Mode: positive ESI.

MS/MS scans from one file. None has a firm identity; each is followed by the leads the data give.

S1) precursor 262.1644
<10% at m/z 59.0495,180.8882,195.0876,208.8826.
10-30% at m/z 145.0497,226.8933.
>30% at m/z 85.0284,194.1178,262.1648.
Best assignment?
Candidate ion formulas, none certain: C12H24NO5+ (score 0.82, explains 72%). Assuming C12H24NO5+: fragment formulas: 194.1178 C11H16NO2+, 145.0497 C6H9O4+, 85.0284 C4H5O2+, 59.0495 C3H7O+.

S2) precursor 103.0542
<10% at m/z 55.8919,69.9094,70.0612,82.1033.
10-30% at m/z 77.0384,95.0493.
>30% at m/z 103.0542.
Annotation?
Tentative composition C8H7+.

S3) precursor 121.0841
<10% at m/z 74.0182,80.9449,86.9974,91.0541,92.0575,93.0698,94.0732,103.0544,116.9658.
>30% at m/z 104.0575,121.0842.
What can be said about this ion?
Losses from the precursor: NH3 to 104.0575, HCN to 94.0732.

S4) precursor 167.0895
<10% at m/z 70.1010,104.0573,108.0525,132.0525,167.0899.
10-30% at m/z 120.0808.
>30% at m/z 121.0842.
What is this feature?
Losses from the precursor: CH2O2 to 121.0842.

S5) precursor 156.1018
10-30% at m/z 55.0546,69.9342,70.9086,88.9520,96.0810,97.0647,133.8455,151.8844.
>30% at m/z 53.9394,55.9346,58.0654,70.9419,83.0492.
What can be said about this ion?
C8H14NO2+; most likely C8H13NO2 as [M+H]+. No structure assigned. Much of the strong signal is not assigned to this ion.

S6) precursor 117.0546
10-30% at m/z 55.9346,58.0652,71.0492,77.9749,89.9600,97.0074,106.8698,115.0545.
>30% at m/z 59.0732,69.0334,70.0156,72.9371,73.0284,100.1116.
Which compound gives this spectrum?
C5H9O3+; most likely C5H8O3 as [M+H]+. No structure assigned. Much of the strong signal is not assigned to this ion.

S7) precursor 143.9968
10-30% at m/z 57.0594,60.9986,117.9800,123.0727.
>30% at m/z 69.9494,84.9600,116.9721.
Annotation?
Likely inorganic or metal-containing ion. Confidence 0.65.

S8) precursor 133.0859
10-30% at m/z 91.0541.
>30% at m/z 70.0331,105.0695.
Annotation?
C6H13O3+; most likely C6H12O3 as [M+H]+. No structure assigned. Much of the strong signal is not assigned to this ion.

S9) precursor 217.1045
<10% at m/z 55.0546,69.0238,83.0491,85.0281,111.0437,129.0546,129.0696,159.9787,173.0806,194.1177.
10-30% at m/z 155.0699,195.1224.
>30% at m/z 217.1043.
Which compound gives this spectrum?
By mass alone: 129.0696 C10H9+, 55.0546 C4H7+.

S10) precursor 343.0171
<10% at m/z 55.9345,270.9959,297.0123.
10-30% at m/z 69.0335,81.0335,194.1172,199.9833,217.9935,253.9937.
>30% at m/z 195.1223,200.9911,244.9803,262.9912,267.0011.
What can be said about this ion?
Reads as iron adduct ion (FeC12H17NO5S+). Confidence 0.54.

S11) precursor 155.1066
<10% at m/z 105.0447.
10-30% at m/z 67.0542 [C5H7+ (loss of C4H8O2)],71.0491 [C4H7O+ (loss of C5H8O)],91.0541 [C7H7+ (loss of C2H8O2)],95.0491 [C6H7O+ (loss of C3H8O)],97.0642 [C6H9O+ (loss of C3H6O)],114.9713,128.9475,137.0956 [C9H13O+ (loss of H2O)],155.1062 [C9H15O2+ (precursor)].
>30% at m/z 55.9346,93.0697 [C7H9+ (loss of C2H6O2)],95.0851 [C7H11+ (loss of C2H4O2)],109.1010 [C8H13+ (loss of CH2O2)].
Best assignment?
C9H15O2+; most likely C9H14O2 as [M+H]+. No structure assigned. Confidence 0.73.

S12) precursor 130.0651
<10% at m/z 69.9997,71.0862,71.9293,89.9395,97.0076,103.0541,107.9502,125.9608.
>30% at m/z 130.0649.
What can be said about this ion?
Tentative composition C9H8N+.

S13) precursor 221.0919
<10% at m/z 70.0606,111.0801 [C7H11O+],121.0644 [C8H9O+],132.0444 [C8H6NO+ (loss of C3H7NO2)],157.0760 [C10H9N2+ (loss of CH2O2 + H2O)],162.0837,193.1582,195.0869.
10-30% at m/z 130.0648 [C9H8N+ (loss of C2H5NO3)],158.0598 [C10H8NO+ (loss of CH5NO2)],221.0923 [C11H13N2O3+ (precursor)].
>30% at m/z 99.0439 [C5H7O2+],175.0864 [C10H11N2O+ (loss of CH2O2)],194.1174.
Best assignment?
C11H13N2O3+; most likely C11H12N2O3 as [M+H]+. No structure assigned. Confidence 0.87.
Ranked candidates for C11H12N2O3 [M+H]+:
  Oxindolylalanine, NC(CC1C(=O)Nc2ccccc21)C(=O)O: 0.48
  O=C(O)C1CC2c3ccccc3NOC2N1: 0.04
  none of these: 0.48

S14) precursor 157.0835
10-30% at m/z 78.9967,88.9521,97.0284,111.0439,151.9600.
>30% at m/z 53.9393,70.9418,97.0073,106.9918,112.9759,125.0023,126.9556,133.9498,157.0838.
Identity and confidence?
Tentative composition C6H14NaO3+. This spectrum alone may not be enough to confirm it. Much of the strong signal is not assigned to this ion.

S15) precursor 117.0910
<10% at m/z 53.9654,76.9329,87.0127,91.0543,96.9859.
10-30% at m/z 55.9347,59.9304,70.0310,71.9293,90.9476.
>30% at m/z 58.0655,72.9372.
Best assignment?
Tentative composition C6H13O2+. Much of the strong signal is not assigned to this ion.

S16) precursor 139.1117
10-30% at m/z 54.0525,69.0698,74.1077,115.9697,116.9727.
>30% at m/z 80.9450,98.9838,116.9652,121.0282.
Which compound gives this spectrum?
Tentative composition C9H15O+. This spectrum alone may not be enough to confirm it. Much of the strong signal is not assigned to this ion.

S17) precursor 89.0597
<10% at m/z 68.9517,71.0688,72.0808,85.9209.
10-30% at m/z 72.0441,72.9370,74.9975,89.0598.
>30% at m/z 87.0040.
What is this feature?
Tentative composition C4H9O2+. This spectrum alone may not be enough to confirm it. Much of the strong signal is not assigned to this ion.

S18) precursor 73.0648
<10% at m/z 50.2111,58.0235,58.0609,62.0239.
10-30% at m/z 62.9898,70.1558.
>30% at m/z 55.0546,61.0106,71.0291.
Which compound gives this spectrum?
C4H9O+; most likely C4H8O as [M+H]+. No structure assigned.

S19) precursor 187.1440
<10% at m/z 90.9479,105.9347,112.0756 [C6H10NO+ (loss of C3H9NO)],114.9711,118.9423,128.9506,135.9450,181.9504.
10-30% at m/z 55.9345,123.1168,141.1511,163.9400.
>30% at m/z 58.0653 [C3H8N+],187.1438 [C9H19N2O2+ (precursor)].
Annotation?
Tentative composition C9H19N2O2+. Confidence 0.59.
Ranked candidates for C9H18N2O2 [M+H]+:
  2,2,6,6-tetramethyl-4-nitropiperidine, CC1(C)CC([N+](=O)[O-])CC(C)(C)N1: 0.34
  none of these: 0.66

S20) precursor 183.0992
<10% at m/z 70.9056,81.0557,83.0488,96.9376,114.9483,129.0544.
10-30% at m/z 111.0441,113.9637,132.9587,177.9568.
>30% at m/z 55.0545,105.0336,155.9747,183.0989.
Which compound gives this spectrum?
By mass alone: 111.0441 C6H7O2+, 55.0545 C4H7+.

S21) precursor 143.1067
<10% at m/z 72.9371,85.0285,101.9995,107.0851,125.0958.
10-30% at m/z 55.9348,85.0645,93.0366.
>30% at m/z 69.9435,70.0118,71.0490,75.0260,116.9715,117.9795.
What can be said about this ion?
C8H15O2+; most likely C8H14O2 as [M+H]+. No structure assigned.

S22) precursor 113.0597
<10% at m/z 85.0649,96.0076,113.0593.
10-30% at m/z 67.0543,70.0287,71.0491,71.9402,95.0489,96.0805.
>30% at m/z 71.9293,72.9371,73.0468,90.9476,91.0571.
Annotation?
C6H9O2+; most likely C6H8O2 as [M+H]+. No structure assigned. Much of the strong signal is not assigned to this ion.

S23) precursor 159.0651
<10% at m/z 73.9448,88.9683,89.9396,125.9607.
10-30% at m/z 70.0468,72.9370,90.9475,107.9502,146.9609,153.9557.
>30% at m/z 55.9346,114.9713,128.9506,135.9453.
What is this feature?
Likely inorganic or metal-containing ion. Confidence 0.80.

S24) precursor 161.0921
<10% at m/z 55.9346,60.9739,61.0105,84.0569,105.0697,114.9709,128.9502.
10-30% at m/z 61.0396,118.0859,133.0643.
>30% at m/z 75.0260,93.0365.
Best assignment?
Losses from the precursor: HNCO to 118.0859. By mass alone: 118.0859 C5H12NO2+.

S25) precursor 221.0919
<10% at m/z 70.0126,70.0341,111.0802 [C7H11O+],175.1473,193.1583,195.0872,196.1329.
10-30% at m/z 130.0648 [C9H8N+ (loss of C2H5NO3)],132.0445 [C8H6NO+ (loss of C3H7NO2)],157.0763 [C10H9N2+ (loss of CH2O2 + H2O)],221.0922 [C11H13N2O3+ (precursor)].
>30% at m/z 158.0597 [C10H8NO+ (loss of CH5NO2)],175.0863 [C10H11N2O+ (loss of CH2O2)],194.1172.
Best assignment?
Tentatively Oxindolylalanine, NC(CC1C(=O)Nc2ccccc21)C(=O)O (C11H12N2O3, [M+H]+). Confidence 0.61.
Ranked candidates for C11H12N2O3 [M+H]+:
  Oxindolylalanine, NC(CC1C(=O)Nc2ccccc21)C(=O)O: 0.61
  O=C(O)C1CC2c3ccccc3NOC2N1: 0.04
  2-(3-amino-2-oxo-3,4-dihydro-1H-quinolin-4-yl)acetic acid, NC1C(=O)Nc2ccccc2C1CC(=O)O: 0.04
  O=C(O)C1CC2(O)c3ccccc3NC2N1: 0.03
  none of these: 0.28

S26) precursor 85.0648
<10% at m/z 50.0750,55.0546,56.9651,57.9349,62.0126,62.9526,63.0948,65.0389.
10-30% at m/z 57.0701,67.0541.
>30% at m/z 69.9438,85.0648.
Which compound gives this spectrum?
C5H9O+; most likely C5H8O as [M+H]+. No structure assigned.

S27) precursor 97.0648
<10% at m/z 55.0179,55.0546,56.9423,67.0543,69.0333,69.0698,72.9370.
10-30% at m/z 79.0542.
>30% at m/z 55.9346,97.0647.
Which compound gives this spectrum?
C6H9O+; most likely C6H8O as [M+H]+. No structure assigned. Much of the strong signal is not assigned to this ion.

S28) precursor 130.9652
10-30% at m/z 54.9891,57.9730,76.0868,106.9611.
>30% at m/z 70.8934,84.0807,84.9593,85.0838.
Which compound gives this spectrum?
Losses from the precursor: CH2O2 to 84.9593.

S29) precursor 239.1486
<10% at m/z 71.0556,151.0957,177.1120,195.0870,239.1476 [C10H23O6+ (precursor)].
10-30% at m/z 194.1173.
>30% at m/z 89.0595 [C4H9O2+ (piece *CCOCCO)],133.0856 [C6H13O3+ (piece *CCOCCOCCO)].
Identity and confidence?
[M+H]+ of C10H22O6, probably pentaethylene glycol, OCCOCCOCCOCCOCCO. Likely class: Organooxygen compounds. Confidence 0.88.
Ranked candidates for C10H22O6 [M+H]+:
  pentaethylene glycol, OCCOCCOCCOCCOCCO: 0.88
  none of these: 0.12
